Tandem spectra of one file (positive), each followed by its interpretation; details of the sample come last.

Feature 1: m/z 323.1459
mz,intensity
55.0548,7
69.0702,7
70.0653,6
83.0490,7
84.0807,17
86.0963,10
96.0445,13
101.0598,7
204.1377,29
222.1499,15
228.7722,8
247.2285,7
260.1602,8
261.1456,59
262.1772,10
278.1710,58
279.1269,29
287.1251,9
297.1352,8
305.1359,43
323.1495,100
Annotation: Mass differences fit H2O to 305.1359, 2 H2O to 287.1251. Low-mass fragments fit 101.0598 C5H9O2+, 96.0445 C5H6NO+, 86.0963 C5H12N+, 84.0807 C5H10N+, 83.0490 C5H7O+, 70.0653 C4H8N+, 69.0702 C5H9+, 55.0548 C4H7+. Possible markers: 86.0963 (leucine or isoleucine immonium), 84.0807 (lysine or pipecolate immonium). Retention time: 2.9 min.

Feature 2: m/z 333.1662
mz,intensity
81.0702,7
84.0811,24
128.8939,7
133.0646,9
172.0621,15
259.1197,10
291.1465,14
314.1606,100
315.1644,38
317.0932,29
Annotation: Low-mass fragments fit 84.0811 C5H10N+, 81.0702 C6H9+. Possible markers: 84.0811 (lysine or pipecolate immonium). Retention time: 2.9 min.

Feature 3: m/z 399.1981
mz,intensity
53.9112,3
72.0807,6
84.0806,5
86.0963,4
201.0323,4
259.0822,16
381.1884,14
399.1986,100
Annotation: Mass differences fit H2O to 381.1884. Low-mass fragments fit 86.0963 C5H12N+, 84.0806 C5H10N+, 72.0807 C4H10N+. Possible markers: 86.0963 (leucine or isoleucine immonium), 84.0806 (lysine or pipecolate immonium). Retention time: 3.0 min.

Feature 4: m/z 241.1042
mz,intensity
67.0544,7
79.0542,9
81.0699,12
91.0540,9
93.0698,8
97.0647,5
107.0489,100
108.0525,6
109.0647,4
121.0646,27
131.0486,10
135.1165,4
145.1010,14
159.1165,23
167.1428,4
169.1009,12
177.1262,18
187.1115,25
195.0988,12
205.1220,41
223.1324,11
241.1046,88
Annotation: Ion formula probably C10H18NaO5+. Another ion of the same compound would help confirm this. Retention time: 3.0 min.
Peak formulas, by exact mass: 241.1046: precursor; 195.0988: C9H16NaO3+ (CH2O2 lost); 131.0486: C9H7O+; 121.0646: C8H9O+; 109.0647: C7H9O+; 107.0489: C7H7O+; 97.0647: C6H9O+; 93.0698: C7H9+; 91.0540: C7H7+; 81.0699: C6H9+; 79.0542: C6H7+; 67.0544: C5H7+

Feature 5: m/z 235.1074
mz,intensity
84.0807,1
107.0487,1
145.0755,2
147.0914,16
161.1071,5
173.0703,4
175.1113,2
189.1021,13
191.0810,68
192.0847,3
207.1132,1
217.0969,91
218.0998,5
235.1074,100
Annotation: [M+H]+ of C12H14N2O3; best candidate, uncertain: 4-(2-hydroxyethyl)-6,7-dimethyl-1H-quinoxaline-2,3-dione, Cc1cc2[nH]c(=O)c(=O)n(CCO)c2cc1C. Retention time: 2.9 min.
Peak formulas, by exact mass: 235.1074: precursor; 217.0969: C12H13N2O2+ (H2O lost); 191.0810: C10H11N2O2+ (C2H4O lost); 189.1021: C11H13N2O+ (CH2O2 lost); 173.0703: C10H9N2O+ (C2H6O2 lost); 161.1071: C10H13N2+ (C2H2O3 lost); 147.0914: C9H11N2+ (C3H4O3 lost)
Possible structures for C12H14N2O3 [M+H]+ (probability): 4-(2-hydroxyethyl)-6,7-dimethyl-1H-quinoxaline-2,3-dione, Cc1cc2[nH]c(=O)c(=O)n(CCO)c2cc1C: 0.56; not listed: 0.44

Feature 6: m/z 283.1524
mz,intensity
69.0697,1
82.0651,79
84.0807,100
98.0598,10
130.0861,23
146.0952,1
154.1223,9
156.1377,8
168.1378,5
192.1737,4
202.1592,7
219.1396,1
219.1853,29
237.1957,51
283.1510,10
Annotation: Low-mass fragments fit 154.1223 C9H16NO+, 130.0861 C6H12NO2+, 98.0598 C5H8NO+, 84.0807 C5H10N+, 82.0651 C5H8N+. Possible markers: 84.0807 (lysine or pipecolate immonium). Retention time: 3.0 min.

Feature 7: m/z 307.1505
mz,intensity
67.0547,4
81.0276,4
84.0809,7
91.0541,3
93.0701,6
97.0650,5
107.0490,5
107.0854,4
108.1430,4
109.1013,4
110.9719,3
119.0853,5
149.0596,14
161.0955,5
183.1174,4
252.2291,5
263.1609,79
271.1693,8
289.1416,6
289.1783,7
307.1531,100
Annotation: Mass differences fit CO2 to 263.1609. Low-mass fragments fit 119.0853 C9H11+, 109.1013 C8H13+, 107.0854 C8H11+, 107.0490 C7H7O+, 97.0650 C6H9O+, 93.0701 C7H9+, 84.0809 C5H10N+, 67.0547 C5H7+. Retention time: 3.0 min.

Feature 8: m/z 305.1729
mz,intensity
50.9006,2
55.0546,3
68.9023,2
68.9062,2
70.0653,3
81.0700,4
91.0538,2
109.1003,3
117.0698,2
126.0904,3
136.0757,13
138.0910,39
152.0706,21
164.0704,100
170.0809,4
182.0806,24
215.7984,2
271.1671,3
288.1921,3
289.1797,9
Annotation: Low-mass fragments fit 138.0910 C8H12NO+. Retention time: 3.0 min.

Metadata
Organism: Mus musculus
Acquired on: Q Exactive
Run details: material: stool; time: pre sleep deprivation; sleep: sleep deprivation; treatment: MV; latitude and longitude as deposited: 42.06 N, 87.67 W; extract: methanol-water (1:1); method: C18 reverse phase, positive mode, Q Exactive; strain: C57BL/6N
Data set: ONR Primary - Stool
Tags: sleep, GNPS, ONR, Stool, Metabolomics
